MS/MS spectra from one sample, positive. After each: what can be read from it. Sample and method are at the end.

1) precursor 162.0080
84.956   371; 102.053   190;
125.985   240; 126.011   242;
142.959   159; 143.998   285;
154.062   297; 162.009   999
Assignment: Likely inorganic or metal-containing ion. This scan alone may not settle the call. (p = 0.69). RT = 1.5 min

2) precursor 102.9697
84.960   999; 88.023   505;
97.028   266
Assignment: Likely inorganic or metal-containing ion. This scan alone may not settle the call. (p = 0.78). RT = 0.9 min

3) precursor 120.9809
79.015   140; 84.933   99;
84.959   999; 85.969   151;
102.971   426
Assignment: Losses from the precursor: H2O to 102.971, 2 H2O to 84.959. RT = 1.0 min

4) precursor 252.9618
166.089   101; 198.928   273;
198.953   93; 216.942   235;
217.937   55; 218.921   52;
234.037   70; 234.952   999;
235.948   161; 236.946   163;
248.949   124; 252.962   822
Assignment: Likely inorganic or metal-containing ion. (p = 0.80). RT = 0.9 min

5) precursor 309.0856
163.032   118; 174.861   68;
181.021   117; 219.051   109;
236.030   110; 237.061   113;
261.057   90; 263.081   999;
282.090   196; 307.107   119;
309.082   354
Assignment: Ion C17H13N2O4+, likely [M+H]+ of C17H12N2O4; structure open. This scan alone may not settle the call. (p = 0.82). RT = 0.8 min.
Peak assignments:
263.081 C16H11N2O2+ loss of CH2O2
Candidates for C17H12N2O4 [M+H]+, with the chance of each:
Flazin, O=C(O)c1cc2c([nH]c3ccccc32)c(-c2ccc(CO)o2)n1: 40%
other: 60%

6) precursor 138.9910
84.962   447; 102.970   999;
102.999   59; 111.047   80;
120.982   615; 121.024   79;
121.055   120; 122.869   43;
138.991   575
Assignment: Likely calcium adduct ion: CaCH7O5+. (p = 0.79). RT = 1.0 min

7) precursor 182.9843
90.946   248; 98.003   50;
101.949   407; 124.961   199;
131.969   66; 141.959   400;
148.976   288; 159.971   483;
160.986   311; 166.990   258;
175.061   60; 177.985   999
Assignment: Likely inorganic or metal-containing ion. This scan alone may not settle the call. (p = 0.75). RT = 1.2 min

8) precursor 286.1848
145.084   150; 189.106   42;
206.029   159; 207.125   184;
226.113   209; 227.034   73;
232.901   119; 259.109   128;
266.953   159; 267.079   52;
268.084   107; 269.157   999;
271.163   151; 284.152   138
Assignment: The ion is C11H28NO7+. This scan alone may not settle the call. RT = 1.3 min

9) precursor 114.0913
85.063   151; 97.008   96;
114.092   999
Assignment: The ion is C6H12NO+. This scan alone may not settle the call. (p = 0.97). RT = 1.3 min.
Peak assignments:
114.092 C6H12NO+ (precursor)
85.063 C5H9O+ loss of CH3N

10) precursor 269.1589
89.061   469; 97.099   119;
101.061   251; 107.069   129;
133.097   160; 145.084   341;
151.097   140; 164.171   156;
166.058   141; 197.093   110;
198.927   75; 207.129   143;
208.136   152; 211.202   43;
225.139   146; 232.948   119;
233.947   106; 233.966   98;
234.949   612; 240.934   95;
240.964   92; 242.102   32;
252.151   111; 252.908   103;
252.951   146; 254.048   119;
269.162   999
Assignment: Tentative composition C11H25O7+. This scan alone may not settle the call. Much of the strong signal is not assigned to this ion. RT = 1.5 min

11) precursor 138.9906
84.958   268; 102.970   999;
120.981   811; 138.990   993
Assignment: Likely calcium adduct ion: CaCH7O5+. This scan alone may not settle the call. (p = 0.84). RT = 1.6 min

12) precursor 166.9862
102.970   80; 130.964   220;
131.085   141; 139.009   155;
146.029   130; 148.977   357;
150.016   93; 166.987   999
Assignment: Likely inorganic or metal-containing ion. This scan alone may not settle the call. (p = 0.70). RT = 1.1 min

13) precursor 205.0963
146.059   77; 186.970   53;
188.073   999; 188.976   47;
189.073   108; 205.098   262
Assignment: Tentatively Tryptophan, NC(Cc1c[nH]c2ccccc12)C(=O)O (C11H12N2O2, [M+H]+). Likely class: Indoles and derivatives. This scan alone may not settle the call. (p = 0.70). RT = 1.1 min.
Peak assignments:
205.098 C11H13N2O2+ (precursor)
188.073 C11H10NO2+ loss of NH3
146.059 C9H8NO+ loss of C2H5NO
Candidates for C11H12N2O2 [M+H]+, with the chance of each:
Tryptophan, NC(Cc1c[nH]c2ccccc12)C(=O)O: 70%
2-(1H-indol-3-ylmethylamino)acetic acid, O=C(O)CNCc1c[nH]c2ccccc12: 4%
other: 26%

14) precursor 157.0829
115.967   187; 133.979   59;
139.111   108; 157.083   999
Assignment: Tentative composition C6H14NaO3+. This scan alone may not settle the call. RT = 1.5 min

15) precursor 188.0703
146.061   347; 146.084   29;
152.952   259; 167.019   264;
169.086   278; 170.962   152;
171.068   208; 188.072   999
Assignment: Tentative composition C11H10NO2+. RT = 1.2 min

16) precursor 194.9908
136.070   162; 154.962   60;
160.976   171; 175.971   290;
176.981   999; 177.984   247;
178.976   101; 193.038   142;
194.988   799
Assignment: The ion is C6H4NaO6+. This scan alone may not settle the call. (p = 0.97). RT = 1.4 min.
Candidates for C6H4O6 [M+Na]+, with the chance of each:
Tetrahydroxyquinone, O=C1C(O)=C(O)C(=O)C(O)=C1O: 13%
3,5-dihydroxy-4-oxo-4H-pyran-2-carboxylic acid, O=C(O)c1occ(O)c(=O)c1O: 8%
other: 79%

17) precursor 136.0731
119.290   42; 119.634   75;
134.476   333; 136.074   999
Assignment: Tentative composition C6H11NNaO+. This ion alone may not settle the call. RT = 1.5 min

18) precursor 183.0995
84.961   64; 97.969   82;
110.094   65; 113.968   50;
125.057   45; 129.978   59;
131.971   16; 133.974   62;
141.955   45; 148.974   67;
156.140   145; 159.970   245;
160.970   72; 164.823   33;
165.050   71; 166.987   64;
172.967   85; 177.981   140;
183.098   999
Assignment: Likely inorganic or metal-containing ion. This scan alone may not settle the call. (p = 0.78). RT = 1.4 min

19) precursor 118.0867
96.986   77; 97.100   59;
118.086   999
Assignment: Tentative composition C5H12NO2+. This scan alone may not settle the call. RT = 1.1 min

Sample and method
Source: Homo sapiens
Acquired on: maXis
Clinical group: healthy
Material: facial skin swab
Method: C18 reverse phase, ESI positive, maXis
Extract: ethanol-water 1:1
Dataset: Shiseido skin samples
Tags: skin, beauty products
